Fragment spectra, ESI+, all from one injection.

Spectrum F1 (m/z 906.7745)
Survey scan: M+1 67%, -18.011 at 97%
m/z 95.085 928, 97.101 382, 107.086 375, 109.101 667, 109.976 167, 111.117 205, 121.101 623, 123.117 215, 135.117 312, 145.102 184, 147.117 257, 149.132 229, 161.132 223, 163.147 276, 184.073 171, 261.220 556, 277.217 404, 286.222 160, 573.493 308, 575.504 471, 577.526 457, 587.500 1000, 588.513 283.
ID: Ion C55H104NO8+, likely [M+NH4]+ of C55H100O8; structure open. Likely class: Glycerolipids. (p = 0.85). Eluted at 1156 s. Energy setting: 30.
Peak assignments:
  m/z 95.085 C7H11+
  m/z 97.101 C7H13+
  m/z 107.086 C8H11+
  m/z 109.101 C8H13+
  m/z 111.117 C8H15+
  m/z 121.101 C9H13+
  m/z 123.117 C9H15+
  m/z 135.117 C10H15+
  m/z 147.117 C11H15+
  m/z 149.132 C11H17+
  m/z 161.132 C12H17+
  m/z 163.147 C12H19+
  m/z 184.073 C9H12O4+•
  m/z 261.220 C18H29O+
  m/z 587.500 C38H67O4+

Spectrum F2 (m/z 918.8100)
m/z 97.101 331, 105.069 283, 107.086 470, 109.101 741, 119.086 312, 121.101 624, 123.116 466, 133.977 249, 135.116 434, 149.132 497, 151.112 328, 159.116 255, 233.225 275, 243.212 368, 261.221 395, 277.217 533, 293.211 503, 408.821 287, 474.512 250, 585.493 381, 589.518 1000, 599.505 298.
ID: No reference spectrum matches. No confident formula. Fragments with one fitting formula: 149.132 C11H17+, 135.116 C10H15+, 123.116 C9H15+, 121.101 C9H13+, 119.086 C9H11+, 109.101 C8H13+, 107.086 C8H11+, 97.101 C7H13+. The spectrum may be mixed. Eluted at 1153 s. Energy setting: 30.

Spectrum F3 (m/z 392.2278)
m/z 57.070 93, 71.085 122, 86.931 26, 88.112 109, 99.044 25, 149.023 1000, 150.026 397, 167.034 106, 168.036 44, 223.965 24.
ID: Tentative composition C18H34NO8+. Another ion of the same compound would help confirm this. (p = 0.63) The spectrum may be mixed. Eluted at 1152 s. Energy setting: 30.
Peak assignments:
  m/z 57.070 C4H9+
  m/z 71.085 C5H11+
  m/z 88.112 C5H14N+
  m/z 149.023 C8H5O3+
  m/z 167.034 C8H7O4+

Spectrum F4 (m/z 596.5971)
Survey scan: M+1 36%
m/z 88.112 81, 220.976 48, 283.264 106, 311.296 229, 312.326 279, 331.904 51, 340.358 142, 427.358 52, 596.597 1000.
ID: Tentative composition C38H78NO3+. A better scan would help confirm this. Eluted at 1152 s. Energy setting: 30.

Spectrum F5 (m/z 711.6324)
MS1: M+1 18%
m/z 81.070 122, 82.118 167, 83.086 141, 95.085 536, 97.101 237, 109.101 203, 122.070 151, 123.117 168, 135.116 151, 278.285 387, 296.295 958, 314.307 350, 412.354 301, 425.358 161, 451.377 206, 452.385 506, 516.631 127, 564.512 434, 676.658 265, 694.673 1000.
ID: Composition C43H84NO6+; not identified further. Likely class: Glycerolipids. The selected precursor is its M+1 isotope peak. (p = 0.96). Eluted at 1154 s. Energy setting: 30.

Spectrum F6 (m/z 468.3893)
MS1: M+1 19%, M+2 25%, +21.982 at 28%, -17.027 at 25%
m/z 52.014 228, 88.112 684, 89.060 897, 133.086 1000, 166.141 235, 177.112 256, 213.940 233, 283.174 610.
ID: Tentative composition C24H54NO7+. Likely class: Organooxygen compounds. (p = 0.77). Eluted at 1154 s. Energy setting: 30.
Peak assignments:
  m/z 283.174 C12H27O7+

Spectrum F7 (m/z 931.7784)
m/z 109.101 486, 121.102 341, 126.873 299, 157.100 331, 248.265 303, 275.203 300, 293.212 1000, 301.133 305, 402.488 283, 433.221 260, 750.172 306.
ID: Tentative composition C57H104NO8+. The selected precursor is its M+1 isotope peak. The spectrum may be mixed. Eluted at 1155 s. Energy setting: 30.

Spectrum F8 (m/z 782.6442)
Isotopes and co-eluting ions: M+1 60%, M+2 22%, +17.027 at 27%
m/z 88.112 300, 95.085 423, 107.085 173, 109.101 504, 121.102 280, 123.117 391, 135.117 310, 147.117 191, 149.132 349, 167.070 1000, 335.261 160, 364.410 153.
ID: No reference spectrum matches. No confident formula. Fragments with one fitting formula: 167.070 C9H11O3+, 149.132 C11H17+, 135.117 C10H15+, 123.117 C9H15+, 109.101 C8H13+, 107.085 C8H11+, 95.085 C7H11+, 88.112 C5H14N+. Eluted at 1154 s. Energy setting: 30.

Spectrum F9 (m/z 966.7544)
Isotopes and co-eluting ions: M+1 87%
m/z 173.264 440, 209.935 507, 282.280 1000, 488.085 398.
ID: Composition C63H100NO6+; not identified further. A better scan would help confirm this. Eluted at 1155 s. Energy setting: 30.

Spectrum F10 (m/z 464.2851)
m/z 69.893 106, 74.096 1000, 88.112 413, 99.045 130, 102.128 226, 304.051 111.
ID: Tentative composition C22H42NO9+. Another ion of the same compound would help confirm this. (p = 0.76) The spectrum may be mixed. Eluted at 1155 s. Energy setting: 30.
Peak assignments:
  m/z 74.096 C4H12N+
  m/z 88.112 C5H14N+
  m/z 99.045 C5H7O2+
  m/z 102.128 C6H16N+

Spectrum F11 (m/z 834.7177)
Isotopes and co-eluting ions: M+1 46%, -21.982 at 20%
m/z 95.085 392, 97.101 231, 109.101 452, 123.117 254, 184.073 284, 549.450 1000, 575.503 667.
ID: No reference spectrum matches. No confident formula. Fragments with one fitting formula: 123.117 C9H15+, 109.101 C8H13+, 97.101 C7H13+, 95.085 C7H11+. Eluted at 1153 s. Energy setting: 30.

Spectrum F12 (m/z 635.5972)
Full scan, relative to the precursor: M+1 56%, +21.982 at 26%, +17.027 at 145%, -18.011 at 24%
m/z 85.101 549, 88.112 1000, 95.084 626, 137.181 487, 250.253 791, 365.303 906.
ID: Tentative composition C41H79O4+. Much of the strong signal is not assigned to this ion. Eluted at 1152 s. Energy setting: 30.

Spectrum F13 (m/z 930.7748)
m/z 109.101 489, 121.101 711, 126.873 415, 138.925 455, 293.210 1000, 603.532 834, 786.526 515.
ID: Tentatively the lipid HexCer 51:4;O3 (C57H105NO9, [M+H-H2O]+). A better scan would help confirm this. (p = 0.67) The spectrum may be mixed. Eluted at 1151 s. Energy setting: 30.
Peak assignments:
  m/z 109.101 C8H13+
  m/z 121.101 C9H13+
  m/z 293.210 C18H29O3+
  m/z 603.532 C39H71O4+

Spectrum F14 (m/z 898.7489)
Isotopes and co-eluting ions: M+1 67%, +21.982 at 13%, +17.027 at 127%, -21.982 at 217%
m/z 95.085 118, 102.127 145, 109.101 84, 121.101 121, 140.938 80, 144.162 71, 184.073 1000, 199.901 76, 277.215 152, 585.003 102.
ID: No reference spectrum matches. No confident formula. Fragments with one fitting formula: 121.101 C9H13+, 109.101 C8H13+, 102.127 C6H16N+, 95.085 C7H11+. Eluted at 1153 s. Energy setting: 30.

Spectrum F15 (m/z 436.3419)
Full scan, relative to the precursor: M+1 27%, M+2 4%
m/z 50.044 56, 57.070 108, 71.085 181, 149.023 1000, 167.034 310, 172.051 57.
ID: Ion C26H46NO4+, likely [M+NH4]+ of C26H42O4; structure open. (p = 0.93). Eluted at 1151 s. Energy setting: 30.
Peak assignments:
  m/z 57.070 C4H9+
  m/z 71.085 C5H11+
  m/z 149.023 C8H5O3+
  m/z 167.034 C8H7O4+
Structure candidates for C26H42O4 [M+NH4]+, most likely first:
  Dinonyl phthalate, CCCCCCCCCOC(=O)c1ccccc1C(=O)OCCCCCCCCC 0.11
  Octyl decyl phthalate, CCCCCCCCCCOC(=O)c1ccccc1C(=O)OCCCCCCCC 0.05
  1-O-heptyl 2-O-undecyl benzene-1,2-dicarboxylate, CCCCCCCCCCCOC(=O)c1ccccc1C(=O)OCCCCCCC 0.04
  bis(2-ethylheptyl) benzene-1,2-dicarboxylate, CCCCCC(CC)COC(=O)c1ccccc1C(=O)OCC(CC)CCCCC 0.03
  none of these 0.77

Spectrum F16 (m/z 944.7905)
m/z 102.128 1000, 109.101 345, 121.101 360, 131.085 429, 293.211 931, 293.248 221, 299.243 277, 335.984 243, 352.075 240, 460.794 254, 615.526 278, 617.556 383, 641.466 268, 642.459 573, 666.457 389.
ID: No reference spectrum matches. No confident formula. Fragments with one fitting formula: 131.085 C10H11+, 121.101 C9H13+, 109.101 C8H13+, 102.128 C6H16N+. The spectrum may be mixed. Eluted at 1155 s. Energy setting: 30.

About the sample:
Source: Caenorhabditis elegans
Mass spectrometer: Thermo Orbitrap ID-X Tribrid
Study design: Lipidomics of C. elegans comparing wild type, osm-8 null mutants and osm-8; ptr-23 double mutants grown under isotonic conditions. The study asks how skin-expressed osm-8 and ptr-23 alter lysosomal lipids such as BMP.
Run details: method: positive mode lipidomics, C18; time: day 1 adult; genotype: wild type; material: whole worms (day 1 adults); medium: NGM plates with OP50, 51 mM NaCl
Data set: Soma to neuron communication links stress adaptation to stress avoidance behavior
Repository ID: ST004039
